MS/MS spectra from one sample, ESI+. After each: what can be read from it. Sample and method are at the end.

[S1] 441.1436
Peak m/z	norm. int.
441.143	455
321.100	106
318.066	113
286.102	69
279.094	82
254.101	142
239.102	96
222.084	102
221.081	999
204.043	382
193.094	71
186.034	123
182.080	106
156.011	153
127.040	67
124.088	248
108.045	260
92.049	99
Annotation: Small ions: 127.040 C6H7O3+, 108.045 C6H6NO+, 92.049 C6H6N+. Candidate ion formulas, none certain: C18H25N4O7S+ (97% of fragment height). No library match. Observed at 103 s.

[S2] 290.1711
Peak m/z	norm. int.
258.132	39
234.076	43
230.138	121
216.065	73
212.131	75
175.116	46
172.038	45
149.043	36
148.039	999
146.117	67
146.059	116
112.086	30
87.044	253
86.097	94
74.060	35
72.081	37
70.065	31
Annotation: Small ions: 87.044 C4H7O2+, 86.097 C5H12N+. No confident formula. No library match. Observed at 29 s.

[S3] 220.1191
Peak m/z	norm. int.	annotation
220.119	834	C10H14N5O+ (precursor)
202.109	71	C10H12N5+ (H2O lost)
185.082	39
176.093	133	C8H10N5+ (C2H4O lost)
160.062	74	C7H6N5+ (C3H8O lost)
149.065	69
148.062	999	C6H6N5+ (C4H8O lost)
136.062	336	C5H6N5+ (C5H8O lost)
135.066	34
121.051	34
119.035	89	C5H3N4+
Annotation: [M+H]+ of C10H13N5O; best candidate, uncertain: Zeatin, CC(=CCNc1nc[nH]c2ncnc1-2)CO. Likely class: Imidazopyrimidines. Confidence 0.58. Observed at 22 s.
Structure candidates for C10H13N5O [M+H]+, most likely first: 58% Zeatin, CC(=CCNc1nc[nH]c2ncnc1-2)CO | 9% 3-ethyl-1-(7H-purin-6-yl)azetidin-3-ol, CCC1(O)CN(c2ncnc3nc[nH]c23)C1 | 33% something else

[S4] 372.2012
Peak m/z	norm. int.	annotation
372.202	142	C18H30NO7+ (precursor)
268.099	60
210.050	62
198.075	255	C9H12NO4+
190.143	60	C9H20NO3+
183.063	145
172.131	72
141.018	56	C6H5O4+
136.069	87
131.071	68	C6H11O3+
124.039	219	C6H6NO2+
123.044	70	C7H7O2+
114.064	68
113.059	999	C6H9O2+
110.070	52
107.049	51	C7H7O+
86.097	72	C5H12N+
70.066	57	C4H8N+
Annotation: Tentative composition C18H30NO7+. Confidence 0.54. Observed at 41 s.

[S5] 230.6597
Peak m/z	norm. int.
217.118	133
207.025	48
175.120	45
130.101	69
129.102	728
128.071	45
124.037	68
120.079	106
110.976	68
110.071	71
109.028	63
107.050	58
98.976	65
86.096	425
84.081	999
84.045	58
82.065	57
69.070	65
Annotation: No confident formula. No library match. Observed at 35 s.

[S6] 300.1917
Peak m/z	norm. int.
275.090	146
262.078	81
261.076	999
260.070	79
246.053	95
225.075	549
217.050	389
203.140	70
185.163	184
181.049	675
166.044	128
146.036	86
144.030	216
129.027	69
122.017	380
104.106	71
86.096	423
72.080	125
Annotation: Small ions: 86.096 C5H12N+, 72.080 C4H10N+. Possible markers: 86.096 (leucine or isoleucine immonium). No confident formula. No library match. Observed at 71 s.

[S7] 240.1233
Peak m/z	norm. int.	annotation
182.054	80
181.049	921	C9H9O4+ (C3H9N lost)
165.053	109
147.043	40
138.026	73
137.023	999	C7H5O3+
136.063	242
123.043	62	C7H7O2+
119.047	50
107.049	273	C7H7O+
91.055	35
Annotation: Tentative composition C12H18NO4+. This spectrum alone may not be enough to confirm it. Confidence 0.69. Observed at 32 s.

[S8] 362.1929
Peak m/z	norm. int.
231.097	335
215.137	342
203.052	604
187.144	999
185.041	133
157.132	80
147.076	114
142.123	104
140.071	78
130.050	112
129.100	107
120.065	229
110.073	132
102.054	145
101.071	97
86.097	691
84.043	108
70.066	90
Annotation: Small ions: 147.076 C5H11N2O3+, 140.071 C7H10NO2+, 130.050 C5H8NO3+, 120.065 C4H10NO3+, 102.054 C4H8NO2+, 101.071 C4H9N2O+, 86.097 C5H12N+, 84.043 C4H6NO+, 70.066 C4H8N+. Possible markers: 86.097 (leucine or isoleucine immonium). No confident formula. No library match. Observed at 52 s.

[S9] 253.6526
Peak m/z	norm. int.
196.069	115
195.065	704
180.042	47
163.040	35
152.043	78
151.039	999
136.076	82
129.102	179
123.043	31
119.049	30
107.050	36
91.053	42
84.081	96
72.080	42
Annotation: No confident formula. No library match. Observed at 80 s.

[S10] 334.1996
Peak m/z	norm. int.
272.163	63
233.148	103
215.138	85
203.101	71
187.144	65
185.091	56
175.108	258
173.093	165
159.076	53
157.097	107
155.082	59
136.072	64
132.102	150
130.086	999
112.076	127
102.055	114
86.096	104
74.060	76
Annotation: Small ions: 157.097 C7H13N2O2+, 155.082 C7H11N2O2+, 130.086 C6H12NO2+, 112.076 C6H10NO+, 102.055 C4H8NO2+, 86.096 C5H12N+, 74.060 C3H8NO+. No confident formula. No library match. Observed at 101 s.

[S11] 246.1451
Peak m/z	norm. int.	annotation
212.092	143
187.107	79	C8H15N2O3+ (C2H5NO lost)
167.090	68
166.085	378	C9H12NO2+ (CH8N2O2 lost)
155.119	52	C8H15N2O+ (C2H5NO3 lost)
142.103	50
141.102	999	C7H13N2O+
138.092	51	C8H12NO+
129.105	45
124.039	223	C6H6NO2+
113.107	452	C6H13N2+
110.070	73
110.023	533	C5H4NO2+
98.023	109	C4H4NO2+
85.041	95
84.083	59
72.081	79	C4H10N+
70.030	62
Annotation: [M+H]+ of C10H19N3O4; a weak lead is Asn-Leu, CC(C)CC(NC(=O)C(N)CC(N)=O)C(=O)O or something close to it. Likely class: Carboxylic acids and derivatives. Confidence 0.64. Observed at 47 s.
Structure candidates for C10H19N3O4 [M+H]+, most likely first: 64% Asn-Leu, CC(C)CC(NC(=O)C(N)CC(N)=O)C(=O)O | 4% Asparaginyl-Isoleucine, CCC(C)C(NC(=O)C(N)CC(N)=O)C(=O)O | 32% something else

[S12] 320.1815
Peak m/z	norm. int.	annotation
207.097	228	C7H15N2O5+
189.087	211	C7H13N2O4+
185.163	173
175.119	72
173.129	141	C8H17N2O2+
171.150	97
171.076	184	C7H11N2O3+
158.090	47
157.133	43	C8H17N2O+
140.068	145
130.086	64	C6H12NO2+
130.049	127	C5H8NO3+
120.065	352	C4H10NO3+
112.087	55	C5H10N3+
102.056	83
87.099	89
86.096	999	C5H12N+
72.081	79	C4H10N+
Annotation: [M+H]+ of C13H25N3O6; a weak lead is Ile-Ser-Thr, CCC(C)C(N)C(=O)NC(CO)C(=O)NC(C(=O)O)C(C)O or something close to it. Likely class: Polypeptides. Confidence 0.51. Observed at 38 s.
Structure candidates for C13H25N3O6 [M+H]+, most likely first: 40% Ile-Ser-Thr, CCC(C)C(N)C(=O)NC(CO)C(=O)NC(C(=O)O)C(C)O | 60% something else

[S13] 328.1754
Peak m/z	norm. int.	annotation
328.176	174	C16H26NO6+ (precursor)
310.128	138
292.118	258
264.122	423	C14H18NO4+ (C2H8O2 lost)
246.113	149	C14H16NO3+ (C2H10O3 lost)
244.098	98	C14H14NO3+ (C2H12O3 lost)
183.065	999	C9H11O4+
166.085	106	C9H12NO2+
162.091	85	C10H12NO+
161.067	118
155.070	784	C8H11O3+
146.117	109	C7H16NO2+
140.047	216	C7H8O3+•
132.080	406	C9H10N+
123.044	858	C7H7O2+
120.081	351	C8H10N+
95.049	238	C6H7O+
87.044	459	C4H7O2+
Annotation: Tentative composition C16H26NO6+. Confidence 0.59. Observed at 41 s.

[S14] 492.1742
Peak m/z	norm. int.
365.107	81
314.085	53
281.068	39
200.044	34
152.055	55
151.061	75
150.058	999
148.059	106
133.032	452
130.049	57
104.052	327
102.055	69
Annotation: Small ions: 130.049 C5H8NO3+, 102.055 C4H8NO2+. No confident formula. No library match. Observed at 21 s.

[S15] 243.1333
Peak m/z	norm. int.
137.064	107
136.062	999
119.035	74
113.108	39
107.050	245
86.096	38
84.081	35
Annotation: Tentative composition C11H19N2O4+. This spectrum alone may not be enough to confirm it. Observed at 56 s.

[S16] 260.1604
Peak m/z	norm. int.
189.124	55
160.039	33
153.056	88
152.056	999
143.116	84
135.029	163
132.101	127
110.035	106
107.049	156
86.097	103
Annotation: Tentative composition C11H22N3O4+. This spectrum alone may not be enough to confirm it. Some main peaks are unassigned, so the spectrum may be mixed. Observed at 83 s.

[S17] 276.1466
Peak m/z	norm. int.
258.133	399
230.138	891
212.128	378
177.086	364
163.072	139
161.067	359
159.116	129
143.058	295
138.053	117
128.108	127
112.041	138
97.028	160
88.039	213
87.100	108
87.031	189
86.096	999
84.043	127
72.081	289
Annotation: Small ions: 128.108 C7H14NO+, 97.028 C5H5O2+, 88.039 C3H6NO2+, 86.096 C5H12N+, 72.081 C4H10N+. Possible markers: 86.096 (leucine or isoleucine immonium). No confident formula. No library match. Observed at 26 s.

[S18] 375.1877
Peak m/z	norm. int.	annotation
298.138	216
243.134	305	C11H19N2O4+
242.148	216
227.070	234
210.041	158
209.056	201
199.182	135
197.129	450	C10H17N2O2+
181.061	159	C8H9N2O3+
169.060	141	C7H9N2O3+
147.076	681	C5H11N2O3+
133.061	999	C4H9N2O3+
132.102	353	C6H14NO2+
130.050	641	C5H8NO3+
98.025	144
88.039	265	C3H6NO2+
86.097	560	C5H12N+
84.045	362	C4H6NO+
Annotation: Tentative composition C15H27N4O7+. Confidence 0.76. Observed at 72 s.
Structure candidates for C15H26N4O7 [M+H]+, most likely first: 9% Asp-Gln-Ile, CCC(C)C(NC(=O)C(CCC(N)=O)NC(=O)C(N)CC(=O)O)C(=O)O | 8% Ile-Asp-Gln, CCC(C)C(N)C(=O)NC(CC(=O)O)C(=O)NC(CCC(N)=O)C(=O)O | 8% Asp-Gln-Leu, CC(C)CC(NC(=O)C(CCC(N)=O)NC(=O)C(N)CC(=O)O)C(=O)O | 7% Leu-Asp-Gln, CC(C)CC(N)C(=O)NC(CC(=O)O)C(=O)NC(CCC(N)=O)C(=O)O | 4% Asp-Ile-Gln, CCC(C)C(NC(=O)C(N)CC(=O)O)C(=O)NC(CCC(N)=O)C(=O)O | 64% something else

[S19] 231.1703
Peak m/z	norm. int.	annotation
189.020	61
156.076	53
129.103	54	C6H13N2O+
110.071	282
98.975	77
86.097	999	C5H12N+
85.031	58
84.959	72
72.082	103	C4H10N+
70.066	105	C4H8N+
69.070	61	C5H9+
Annotation: Tentative composition C11H23N2O3+. This spectrum alone may not be enough to confirm it. Confidence 0.84. Observed at 61 s.

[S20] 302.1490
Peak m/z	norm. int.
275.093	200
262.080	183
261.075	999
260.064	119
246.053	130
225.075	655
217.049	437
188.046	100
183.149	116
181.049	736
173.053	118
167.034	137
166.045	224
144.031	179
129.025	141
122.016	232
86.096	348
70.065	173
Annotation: Small ions: 86.096 C5H12N+, 70.065 C4H8N+. Possible markers: 86.096 (leucine or isoleucine immonium), 70.065 (proline immonium). No confident formula. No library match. Observed at 68 s.

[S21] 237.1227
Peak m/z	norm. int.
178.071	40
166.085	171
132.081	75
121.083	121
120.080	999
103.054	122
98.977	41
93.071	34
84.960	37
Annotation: Small ions: 132.081 C9H10N+, 120.080 C8H10N+, 103.054 C8H7+. Possible markers: 120.080 (phenylalanine immonium). Candidate ion formulas, none certain: C12H17N2O3+ (49% of fragment height). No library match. Observed at 78 s.

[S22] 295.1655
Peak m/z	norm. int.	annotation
231.118	55
195.087	60
182.081	137	C9H12NO3+
177.105	82
165.054	269	C9H9O3+
147.043	124	C9H7O2+
136.075	323	C8H10NO+
123.044	176	C7H7O2+
120.080	437	C8H10N+
119.048	158	C8H7O+
91.056	44
86.097	999	C5H12N+
70.066	54	C4H8N+
69.069	74	C5H9+
Annotation: [M+H]+ of C15H22N2O4; a weak lead is H-Leu-Tyr-OH, CC(C)CC(N)C(=O)NC(Cc1ccc(O)cc1)C(=O)O or something close to it. Likely class: Carboxylic acids and derivatives. Confidence 0.56. Observed at 99 s.
Structure candidates for C15H22N2O4 [M+H]+, most likely first: 56% H-Leu-Tyr-OH, CC(C)CC(N)C(=O)NC(Cc1ccc(O)cc1)C(=O)O | 9% Ile-Tyr, CCC(C)C(N)C(=O)NC(Cc1ccc(O)cc1)C(=O)O | 35% something else

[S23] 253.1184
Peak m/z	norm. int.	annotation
195.066	116
166.085	149	C9H12NO2+ (C3H5NO2 lost)
164.042	48
163.039	640	C9H7O3+ (C3H10N2O lost)
162.088	46
151.036	157
145.029	119	C9H5O2+
144.081	34
135.044	231	C8H7O2+
131.051	82
129.100	38
121.083	32
120.080	999	C8H10N+
117.032	57
107.049	35
89.039	46	C7H5+
84.081	97	C5H10N+
72.081	42	C4H10N+
Annotation: Likely Ser-phe, NC(CO)C(=O)NC(Cc1ccccc1)C(=O)O or a close isomer (C12H16N2O4, [M+H]+). Likely class: Carboxylic acids and derivatives. Confidence 0.80. Observed at 68 s.
Structure candidates for C12H16N2O4 [M+H]+, most likely first: 44% Ser-phe, NC(CO)C(=O)NC(Cc1ccccc1)C(=O)O | 56% something else

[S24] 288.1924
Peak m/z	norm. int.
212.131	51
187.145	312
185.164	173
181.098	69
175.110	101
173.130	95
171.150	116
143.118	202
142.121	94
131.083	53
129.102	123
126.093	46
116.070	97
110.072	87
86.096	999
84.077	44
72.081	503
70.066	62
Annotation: Small ions: 143.118 C7H15N2O+, 129.102 C6H13N2O+, 116.070 C5H10NO2+, 86.096 C5H12N+, 72.081 C4H10N+, 70.066 C4H8N+. Possible markers: 86.096 (leucine or isoleucine immonium). Candidate ion formulas, none certain: C13H26N3O4+ (67% of fragment height). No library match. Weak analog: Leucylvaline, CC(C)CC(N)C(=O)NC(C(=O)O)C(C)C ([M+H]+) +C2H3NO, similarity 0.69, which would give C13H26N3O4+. Observed at 42 s.

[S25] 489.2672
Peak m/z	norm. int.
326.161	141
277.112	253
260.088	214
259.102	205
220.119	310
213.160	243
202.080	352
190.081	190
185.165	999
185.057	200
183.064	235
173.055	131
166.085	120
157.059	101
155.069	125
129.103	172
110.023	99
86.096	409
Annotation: Small ions: 173.055 C6H9N2O4+, 129.103 C6H13N2O+, 110.023 C5H4NO2+, 86.096 C5H12N+. Possible markers: 86.096 (leucine or isoleucine immonium). No confident formula. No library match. Observed at 37 s.

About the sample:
Source given for the study: food metagenome
Mass spectrometer: maXis
Preparation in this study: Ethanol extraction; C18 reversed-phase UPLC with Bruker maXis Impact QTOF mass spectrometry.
Extract: ethanol
Material: food
Method: C18 RP-UPLC, Bruker maXis Impact QTOF
Title: ONR - Human Diet - QTOF
Keywords: food
Repository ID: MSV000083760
